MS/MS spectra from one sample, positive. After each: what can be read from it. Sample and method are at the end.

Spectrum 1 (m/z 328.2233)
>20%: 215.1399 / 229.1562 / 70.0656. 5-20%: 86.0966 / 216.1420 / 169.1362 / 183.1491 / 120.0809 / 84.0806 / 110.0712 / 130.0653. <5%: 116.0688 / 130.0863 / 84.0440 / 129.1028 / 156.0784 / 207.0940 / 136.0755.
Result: [M+H]+ of C16H29N3O4; a weak lead is CCC(C)C(NC(=O)C1CCCN1C(=O)C(N)C(C)C)C(=O)O or something close to it. (p = 0.52). tR 190 s.
Chance of each structure for C16H29N3O4 [M+H]+: CCC(C)C(NC(=O)C1CCCN1C(=O)C(N)C(C)C)C(=O)O (0.32); Diprotin B, CC(C)CC(NC(=O)C1CCCN1C(=O)C(N)C(C)C)C(=O)O (0.21); Ile-Pro-Val, CCC(C)C(N)C(=O)N1CCCC1C(=O)NC(C(=O)O)C(C)C (0.04); none of these (0.43)
Peak assignments: 70.0656: C4H8N+; 84.0440: C4H6NO+; 84.0806: C5H10N+; 86.0966: C5H12N+; 110.0712: C5H8N3+; 120.0809: C8H10N+; 129.1028: C6H13N2O+; 130.0653: C9H8N+; 130.0863: C6H12NO2+; 183.1491: C10H19N2O+; 215.1399: C10H19N2O3+; 229.1562: C11H21N2O3+

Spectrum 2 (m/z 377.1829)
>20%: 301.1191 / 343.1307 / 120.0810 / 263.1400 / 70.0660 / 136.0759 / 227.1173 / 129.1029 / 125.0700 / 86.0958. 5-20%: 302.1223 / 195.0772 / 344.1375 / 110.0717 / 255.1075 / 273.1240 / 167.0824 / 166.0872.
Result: [M+H]+ of C18H24N4O5; a weak lead is Asn-Pro-Phe, NC(=O)CC(N)C(=O)N1CCCC1C(=O)NC(Cc1ccccc1)C(=O)O or something close to it. (p = 0.67). tR 191 s.
Chance of each structure for C18H24N4O5 [M+H]+: Asn-Pro-Phe, NC(=O)CC(N)C(=O)N1CCCC1C(=O)NC(Cc1ccccc1)C(=O)O (0.67); none of these (0.33)
Peak assignments: 70.0660: C4H8N+; 86.0958: C5H12N+; 110.0717: C5H8N3+; 120.0810: C8H10N+; 129.1029: C6H13N2O+; 136.0759: C8H10NO+; 166.0872: C9H12NO2+; 167.0824: C8H11N2O2+; 195.0772: C9H11N2O3+; 263.1400: C14H19N2O3+; 273.1240: C15H17N2O3+; 301.1191: C16H17N2O4+; 344.1375: C18H20N2O5+•

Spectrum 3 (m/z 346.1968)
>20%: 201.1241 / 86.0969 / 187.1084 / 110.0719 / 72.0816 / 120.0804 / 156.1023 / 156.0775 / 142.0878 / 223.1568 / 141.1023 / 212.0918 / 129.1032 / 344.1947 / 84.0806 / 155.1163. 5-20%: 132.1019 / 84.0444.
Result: Likely formula C15H27N3O6 ([M+H]+, ion C15H28N3O6+). This scan alone may not settle the call. (p = 0.84). tR 192 s.
Chance of each structure for C15H27N3O6 [M+H]+: Glu-Val-Val, CC(C)C(NC(=O)C(NC(=O)C(N)CCC(=O)O)C(C)C)C(=O)O (0.30); none of these (0.70)
Peak assignments: 72.0816: C4H10N+; 84.0444: C4H6NO+; 84.0806: C5H10N+; 86.0969: C5H12N+; 110.0719: C5H8N3+; 120.0804: C8H10N+; 129.1032: C6H13N2O+; 132.1019: C6H14NO2+; 141.1023: C7H13N2O+; 156.0775: C6H10N3O2+; 156.1023: C8H14NO2+; 187.1084: C8H15N2O3+; 201.1241: C9H17N2O3+; 212.0918: C10H14NO4+; 223.1568: C13H21NO2+•

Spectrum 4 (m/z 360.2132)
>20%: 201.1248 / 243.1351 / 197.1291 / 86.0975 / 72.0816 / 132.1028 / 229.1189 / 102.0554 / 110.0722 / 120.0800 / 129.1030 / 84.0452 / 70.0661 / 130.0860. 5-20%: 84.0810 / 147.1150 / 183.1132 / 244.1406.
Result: [M+H]+ of C16H29N3O6; a weak lead is Glu-Leu-Val, CC(C)CC(NC(=O)C(N)CCC(=O)O)C(=O)NC(C(=O)O)C(C)C or something close to it. (p = 0.51). tR 194 s.
Chance of each structure for C16H29N3O6 [M+H]+: Val-Glu-Leu, CC(C)CC(NC(=O)C(CCC(=O)O)NC(=O)C(N)C(C)C)C(=O)O (0.11); Glu-Leu-Val, CC(C)CC(NC(=O)C(N)CCC(=O)O)C(=O)NC(C(=O)O)C(C)C (0.06); Val-Glu-Ile, CCC(C)C(NC(=O)C(CCC(=O)O)NC(=O)C(N)C(C)C)C(=O)O (0.06); Glu-Val-Leu, CC(C)CC(NC(=O)C(NC(=O)C(N)CCC(=O)O)C(C)C)C(=O)O (0.04); Glu-Ile-Val, CCC(C)C(NC(=O)C(N)CCC(=O)O)C(=O)NC(C(=O)O)C(C)C (0.03); none of these (0.70)
Peak assignments: 70.0661: C4H8N+; 72.0816: C4H10N+; 84.0452: C4H6NO+; 84.0810: C5H10N+; 86.0975: C5H12N+; 102.0554: C4H8NO2+; 110.0722: C5H8N3+; 129.1030: C6H13N2O+; 130.0860: C6H12NO2+; 132.1028: C6H14NO2+; 183.1132: C9H15N2O2+; 197.1291: C10H17N2O2+; 201.1248: C9H17N2O3+; 229.1189: C10H17N2O4+; 243.1351: C11H19N2O4+

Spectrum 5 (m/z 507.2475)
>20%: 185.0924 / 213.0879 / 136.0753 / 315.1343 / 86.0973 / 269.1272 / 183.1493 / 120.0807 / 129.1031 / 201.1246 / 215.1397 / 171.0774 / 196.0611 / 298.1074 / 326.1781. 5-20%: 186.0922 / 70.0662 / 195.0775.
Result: Tentative composition C24H35N4O8+. The call may need more than this one scan. (p = 0.58). tR 194 s.
Chance of each structure for C24H34N4O8 [M+H]+: CC(C)C(NC(=O)C1CCCN1C(=O)C(N)Cc1ccc(O)cc1)C(=O)NC(CCC(=O)O)C(=O)O (in silico) (0.11); none of these (0.89)
Peak assignments: 70.0662: C4H8N+; 86.0973: C5H12N+; 120.0807: C8H10N+; 129.1031: C6H13N2O+; 136.0753: C8H10NO+; 171.0774: C7H11N2O3+; 183.1493: C10H19N2O+; 185.0924: C8H13N2O3+; 186.0922: C12H12NO+; 195.0775: C9H11N2O3+; 196.0611: C9H10NO4+; 201.1246: C9H17N2O3+; 213.0879: C9H13N2O4+; 215.1397: C10H19N2O3+; 269.1272: C13H19NO5+•; 298.1074: C17H16NO4+; 315.1343: C17H19N2O4+; 326.1781: C23H22N2+•

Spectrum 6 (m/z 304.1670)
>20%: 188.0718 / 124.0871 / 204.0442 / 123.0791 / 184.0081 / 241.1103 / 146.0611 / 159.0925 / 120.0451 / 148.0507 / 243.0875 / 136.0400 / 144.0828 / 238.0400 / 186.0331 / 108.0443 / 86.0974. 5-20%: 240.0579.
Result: [M+H]+ of C16H21N3O3; a weak lead is Val-trp, CC(C)C(N)C(=O)NC(Cc1c[nH]c2ccccc12)C(=O)O or something close to it. Class: Carboxylic acids and derivatives. (p = 0.64). tR 194 s.
Chance of each structure for C16H21N3O3 [M+H]+: Val-trp, CC(C)C(N)C(=O)NC(Cc1c[nH]c2ccccc12)C(=O)O (0.26); 2-(2-aminopentanoylamino)-3-(1H-indol-3-yl)propanoic acid, CCCC(N)C(=O)NC(Cc1c[nH]c2ccccc12)C(=O)O (0.05); tryptophylvaline, CC(C)C(NC(=O)C(N)Cc1c[nH]c2ccccc12)C(=O)O (0.04); none of these (0.65)
Peak assignments: 86.0974: C5H12N+; 108.0443: C6H6NO+; 120.0451: C7H6NO+; 123.0791: C6H9N3+•; 124.0871: C6H10N3+; 136.0400: C7H6NO2+; 146.0611: C9H8NO+; 148.0507: C7H6N3O+; 159.0925: C10H11N2+; 188.0718: C11H10NO2+; 241.1103: C15H15NO2+•

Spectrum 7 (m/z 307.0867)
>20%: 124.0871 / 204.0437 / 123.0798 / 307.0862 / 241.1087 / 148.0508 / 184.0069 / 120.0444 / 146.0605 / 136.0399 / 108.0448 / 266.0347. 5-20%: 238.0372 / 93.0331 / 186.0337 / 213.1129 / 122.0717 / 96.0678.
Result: [M+H]+ of C13H14N4O3S, probably Cc1cc(C)nc(NS(=O)(=O)c2ccc(NC=O)cc2)n1. Class: Benzene and substituted derivatives. (p = 0.70). tR 196 s.
Chance of each structure for C13H14N4O3S [M+H]+: Cc1cc(C)nc(NS(=O)(=O)c2ccc(NC=O)cc2)n1 (0.70); none of these (0.30)
Peak assignments: 93.0331: C6H5O+; 108.0448: C6H6NO+; 120.0444: C7H6NO+ (*c1ccc(NC=O)cc1); 122.0717: C6H8N3+ (*Nc1nc(C)cc(C)n1); 123.0798: C6H9N3+•; 124.0871: C6H10N3+ (*Nc1nc(C)cc(C)n1); 136.0399: C7H6NO2+; 146.0605: C9H8NO+; 148.0508: C7H6N3O+; 184.0069: C7H6NO3S+ (*S(=O)(=O)c1ccc(NC=O)cc1); 186.0337: C6H8N3O2S+ (*S(=O)(=O)Nc1nc(C)cc(C)n1); 241.1087: C13H13N4O+; 307.0862: C13H15N4O3S+ (precursor)

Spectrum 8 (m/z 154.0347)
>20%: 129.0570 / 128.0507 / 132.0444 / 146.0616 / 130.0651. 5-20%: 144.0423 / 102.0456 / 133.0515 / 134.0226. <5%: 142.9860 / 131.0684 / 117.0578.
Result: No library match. No confident formula. tR 198 s.

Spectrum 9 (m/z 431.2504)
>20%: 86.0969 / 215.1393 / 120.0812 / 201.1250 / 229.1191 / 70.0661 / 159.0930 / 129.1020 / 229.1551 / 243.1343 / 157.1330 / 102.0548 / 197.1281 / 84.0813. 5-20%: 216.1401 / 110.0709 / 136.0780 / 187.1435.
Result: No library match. No confident formula. Fragments with one fitting formula: 120.0812 C8H10N+, 102.0548 C4H8NO2+, 86.0969 C5H12N+, 84.0813 C5H10N+. Possible markers: 120.0812 (phenylalanine immonium), 86.0969 (leucine or isoleucine immonium), 84.0813 (lysine or pipecolate immonium). tR 201 s.

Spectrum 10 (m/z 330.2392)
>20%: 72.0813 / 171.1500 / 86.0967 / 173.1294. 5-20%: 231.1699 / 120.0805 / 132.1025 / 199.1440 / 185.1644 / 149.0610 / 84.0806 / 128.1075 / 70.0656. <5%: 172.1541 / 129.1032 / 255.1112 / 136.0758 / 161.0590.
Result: Likely formula C16H31N3O4 ([M+H]+, ion C16H32N3O4+). (p = 0.94). tR 202 s.
Chance of each structure for C16H31N3O4 [M+H]+: Val-Val-Leu, CC(C)CC(NC(=O)C(NC(=O)C(N)C(C)C)C(C)C)C(=O)O (0.29); Val-Val-Ile, CCC(C)C(NC(=O)C(NC(=O)C(N)C(C)C)C(C)C)C(=O)O (0.18); none of these (0.53)
Peak assignments: 70.0656: C4H8N+; 72.0813: C4H10N+; 84.0806: C5H10N+; 86.0967: C5H12N+; 120.0805: C8H10N+; 128.1075: C7H14NO+; 129.1032: C6H13N2O+; 132.1025: C6H14NO2+; 136.0758: C8H10NO+; 149.0610: C9H9O2+; 171.1500: C9H19N2O+; 173.1294: C8H17N2O2+; 199.1440: C10H19N2O2+

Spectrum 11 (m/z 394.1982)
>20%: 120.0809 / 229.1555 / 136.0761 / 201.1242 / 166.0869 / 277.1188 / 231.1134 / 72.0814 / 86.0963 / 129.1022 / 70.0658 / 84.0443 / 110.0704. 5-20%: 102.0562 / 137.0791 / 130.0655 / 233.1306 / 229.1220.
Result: [M+H]+ of C19H27N3O6; probably Glu-Val-Phe, CC(C)C(NC(=O)C(N)CCC(=O)O)C(=O)NC(Cc1ccccc1)C(=O)O or a near isomer. (p = 0.86). tR 202 s.
Chance of each structure for C19H27N3O6 [M+H]+: Glu-Val-Phe, CC(C)C(NC(=O)C(N)CCC(=O)O)C(=O)NC(Cc1ccccc1)C(=O)O (0.06); Glu-Phe-Val, CC(C)C(NC(=O)C(Cc1ccccc1)NC(=O)C(N)CCC(=O)O)C(=O)O (0.04); none of these (0.90)
Peak assignments: 70.0658: C4H8N+; 72.0814: C4H10N+; 84.0443: C4H6NO+; 86.0963: C5H12N+; 102.0562: C4H8NO2+; 120.0809: C8H10N+; 129.1022: C6H13N2O+; 130.0655: C9H8N+; 136.0761: C8H10NO+; 166.0869: C9H12NO2+; 201.1242: C9H17N2O3+; 229.1220: C13H15N3O+•; 229.1555: C11H21N2O3+; 231.1134: C13H15N2O2+; 277.1188: C14H17N2O4+

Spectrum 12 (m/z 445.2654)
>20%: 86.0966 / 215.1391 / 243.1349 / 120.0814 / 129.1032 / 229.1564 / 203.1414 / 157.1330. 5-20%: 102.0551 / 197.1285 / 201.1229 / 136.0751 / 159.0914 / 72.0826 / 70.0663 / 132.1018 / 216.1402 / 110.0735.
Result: Likely formula C20H36N4O7 ([M+H]+, ion C20H37N4O7+). (p = 0.80). tR 202 s.
Peak assignments: 70.0663: C4H8N+; 86.0966: C5H12N+; 102.0551: C4H8NO2+; 120.0814: C8H10N+; 129.1032: C6H13N2O+; 132.1018: C6H14NO2+; 136.0751: C6H8N4+•; 159.0914: C10H11N2+; 197.1285: C10H17N2O2+; 203.1414: C12H17N3+•; 215.1391: C10H19N2O3+; 243.1349: C11H19N2O4+

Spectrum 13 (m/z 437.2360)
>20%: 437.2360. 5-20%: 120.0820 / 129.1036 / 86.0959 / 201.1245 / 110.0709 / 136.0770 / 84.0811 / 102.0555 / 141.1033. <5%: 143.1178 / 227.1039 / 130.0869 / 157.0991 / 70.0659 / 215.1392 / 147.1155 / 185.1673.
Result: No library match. No confident formula. Fragments with one fitting formula: 141.1033 C7H13N2O+, 130.0869 C6H12NO2+, 102.0555 C4H8NO2+, 84.0811 C5H10N+, 70.0659 C4H8N+. Possible markers: 84.0811 (lysine or pipecolate immonium), 70.0659 (proline immonium). tR 204 s.

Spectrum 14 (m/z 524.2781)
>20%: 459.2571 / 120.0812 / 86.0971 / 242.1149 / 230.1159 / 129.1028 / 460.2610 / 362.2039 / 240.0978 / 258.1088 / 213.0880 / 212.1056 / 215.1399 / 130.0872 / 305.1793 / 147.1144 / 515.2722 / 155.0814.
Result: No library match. No confident formula. Fragments with one fitting formula: 130.0872 C6H12NO2+, 129.1028 C6H13N2O+, 120.0812 C8H10N+, 86.0971 C5H12N+. Possible markers: 120.0812 (phenylalanine immonium), 86.0971 (leucine or isoleucine immonium). tR 207 s.

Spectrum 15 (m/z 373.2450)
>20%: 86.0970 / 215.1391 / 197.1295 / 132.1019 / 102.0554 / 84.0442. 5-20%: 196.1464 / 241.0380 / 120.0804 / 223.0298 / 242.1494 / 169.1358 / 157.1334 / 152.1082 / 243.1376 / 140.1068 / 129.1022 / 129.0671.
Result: Likely formula C17H32N4O5 ([M+H]+, ion C17H33N4O5+). (p = 0.85). tR 209 s.
Peak assignments: 84.0442: C4H6NO+; 86.0970: C5H12N+; 102.0554: C4H8NO2+; 120.0804: C8H10N+; 129.0671: C5H9N2O2+; 129.1022: C6H13N2O+; 132.1019: C6H14NO2+; 140.1068: C8H14NO+; 152.1082: C9H14NO+; 157.1334: C8H17N2O+; 197.1295: C10H17N2O2+; 215.1391: C10H19N2O3+; 243.1376: C14H17N3O+•

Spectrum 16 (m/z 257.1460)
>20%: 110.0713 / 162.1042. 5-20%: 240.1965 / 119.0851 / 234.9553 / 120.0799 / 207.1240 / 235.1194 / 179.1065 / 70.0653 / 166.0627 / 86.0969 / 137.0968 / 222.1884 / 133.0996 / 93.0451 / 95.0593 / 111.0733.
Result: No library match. No confident formula. Fragments with one fitting formula: 86.0969 C5H12N+, 70.0653 C4H8N+. tR 210 s.

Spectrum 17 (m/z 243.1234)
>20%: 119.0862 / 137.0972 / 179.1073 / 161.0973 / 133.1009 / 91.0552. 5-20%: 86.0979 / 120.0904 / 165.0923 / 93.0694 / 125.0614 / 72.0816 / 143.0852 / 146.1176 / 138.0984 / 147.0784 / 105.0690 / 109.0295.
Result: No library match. No confident formula. Precursor loses CH2O2 + H2O to 179.1073. Fragments with one fitting formula: 137.0972 C9H13O+, 119.0862 C9H11+, 91.0552 C7H7+, 72.0816 C4H10N+. Possible markers: 91.0552 (benzyl or tropylium). tR 211 s.

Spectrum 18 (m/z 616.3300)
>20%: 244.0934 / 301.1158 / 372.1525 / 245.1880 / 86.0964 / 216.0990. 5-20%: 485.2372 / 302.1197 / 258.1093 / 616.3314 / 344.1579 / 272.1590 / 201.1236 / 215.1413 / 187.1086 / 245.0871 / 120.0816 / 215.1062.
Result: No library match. No confident formula. Fragments with one fitting formula: 120.0816 C8H10N+, 86.0964 C5H12N+. Possible markers: 86.0964 (leucine or isoleucine immonium). tR 215 s.

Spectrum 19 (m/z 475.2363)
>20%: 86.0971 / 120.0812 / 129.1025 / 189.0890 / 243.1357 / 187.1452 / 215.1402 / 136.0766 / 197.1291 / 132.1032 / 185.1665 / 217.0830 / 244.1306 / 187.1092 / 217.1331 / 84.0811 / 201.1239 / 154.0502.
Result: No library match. No confident formula. Fragments with one fitting formula: 154.0502 C7H8NO3+, 136.0766 C8H10NO+, 129.1025 C6H13N2O+, 120.0812 C8H10N+, 86.0971 C5H12N+, 84.0811 C5H10N+. Possible markers: 136.0766 (tyrosine immonium), 120.0812 (phenylalanine immonium), 86.0971 (leucine or isoleucine immonium). tR 218 s.

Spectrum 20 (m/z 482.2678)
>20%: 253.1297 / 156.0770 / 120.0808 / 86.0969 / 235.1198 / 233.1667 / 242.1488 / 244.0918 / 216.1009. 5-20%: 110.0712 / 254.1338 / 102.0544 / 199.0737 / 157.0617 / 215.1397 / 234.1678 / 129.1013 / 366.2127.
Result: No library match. No confident formula. Fragments with one fitting formula: 157.0617 C6H9N2O3+, 156.0770 C6H10N3O2+, 120.0808 C8H10N+, 110.0712 C5H8N3+, 86.0969 C5H12N+. Possible markers: 120.0808 (phenylalanine immonium), 110.0712 (histidine immonium), 86.0969 (leucine or isoleucine immonium). tR 222 s.

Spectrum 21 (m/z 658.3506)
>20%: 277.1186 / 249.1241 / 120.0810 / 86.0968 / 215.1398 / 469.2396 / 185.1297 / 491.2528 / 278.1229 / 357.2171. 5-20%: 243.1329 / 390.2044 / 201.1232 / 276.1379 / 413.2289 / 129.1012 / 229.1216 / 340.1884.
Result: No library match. No confident formula. Fragments with one fitting formula: 120.0810 C8H10N+, 86.0968 C5H12N+. Possible markers: 120.0810 (phenylalanine immonium), 86.0968 (leucine or isoleucine immonium). tR 222 s.

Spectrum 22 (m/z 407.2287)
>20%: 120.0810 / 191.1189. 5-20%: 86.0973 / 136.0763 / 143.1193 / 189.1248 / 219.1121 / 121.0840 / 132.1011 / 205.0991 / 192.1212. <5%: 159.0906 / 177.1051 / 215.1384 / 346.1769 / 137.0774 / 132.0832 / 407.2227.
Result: Likely formula C20H30N4O5 ([M+H]+, ion C20H31N4O5+). (p = 0.95). tR 225 s.
Chance of each structure for C20H30N4O5 [M+H]+: CCC(C)C(NC(=O)CNC(=O)C(Cc1ccccc1)NC(=O)C(C)N)C(=O)O (in silico) (0.10); CC(C)CC(NC(=O)CNC(=O)C(Cc1ccccc1)NC(=O)C(C)N)C(=O)O (in silico) (0.03); none of these (0.87)
Peak assignments: 86.0973: C5H12N+; 120.0810: C8H10N+; 136.0763: C8H10NO+; 143.1193: C7H15N2O+; 189.1248: C8H17N2O3+; 191.1189: C11H15N2O+

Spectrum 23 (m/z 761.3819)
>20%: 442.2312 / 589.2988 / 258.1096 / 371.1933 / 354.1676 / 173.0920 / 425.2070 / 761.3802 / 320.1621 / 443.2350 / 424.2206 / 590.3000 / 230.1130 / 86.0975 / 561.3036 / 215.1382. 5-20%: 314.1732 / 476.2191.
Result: Likely formula C35H52N8O11 ([M+H]+, ion C35H53N8O11+). Class: Polypeptides. (p = 0.82). tR 226 s.
Peak assignments: 86.0975: C5H12N+; 173.0920: C7H13N2O3+; 230.1130: C7H14N6O3+•; 476.2191: C27H30N3O5+; 589.2988: C28H41N6O8+; 761.3802: C35H53N8O11+ (precursor)

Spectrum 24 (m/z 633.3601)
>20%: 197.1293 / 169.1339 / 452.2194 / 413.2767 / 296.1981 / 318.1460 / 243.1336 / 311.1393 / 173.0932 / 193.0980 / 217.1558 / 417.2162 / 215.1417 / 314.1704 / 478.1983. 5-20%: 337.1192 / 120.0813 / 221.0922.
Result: Tentative composition C31H49N6O8+. (p = 0.59). tR 226 s.
Chance of each structure for C31H48N6O8 [M+H]+: CC(C)C(NC(=O)C(NC(=O)C(NC(=O)C1CCCN1C(=O)C(Cc1ccc(O)cc1)NC(=O)CN)C(C)C)C(C)C)C(=O)O (in silico) (0.21); none of these (0.79)
Peak assignments: 120.0813: C8H10N+; 169.1339: C9H17N2O+; 173.0932: C7H13N2O3+; 193.0980: C10H13N2O2+; 197.1293: C10H17N2O2+; 215.1417: C13H17N3+•; 217.1558: C10H21N2O3+; 221.0922: C11H13N2O3+; 243.1336: C9H17N5O3+•; 296.1981: C15H26N3O3+; 311.1393: C18H19N2O3+; 318.1460: C16H20N3O4+; 337.1192: C19H17N2O4+; 413.2767: C20H37N4O5+; 452.2194: C27H32O6+•

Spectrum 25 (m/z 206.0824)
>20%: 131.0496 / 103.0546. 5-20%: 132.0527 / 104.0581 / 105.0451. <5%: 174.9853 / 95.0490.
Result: Tentative composition C11H12NO3+. This scan alone may not settle the call. (p = 0.82). tR 227 s.
Peak assignments: 103.0546: C8H7+; 131.0496: C9H7O+

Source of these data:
Organism or sample type: Mus musculus
Instrument: maXis
Study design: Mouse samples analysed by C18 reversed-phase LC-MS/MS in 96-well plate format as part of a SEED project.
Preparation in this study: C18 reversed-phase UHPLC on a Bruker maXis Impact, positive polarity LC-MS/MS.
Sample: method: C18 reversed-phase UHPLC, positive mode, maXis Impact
Title: SEED - select analysis files
Accession: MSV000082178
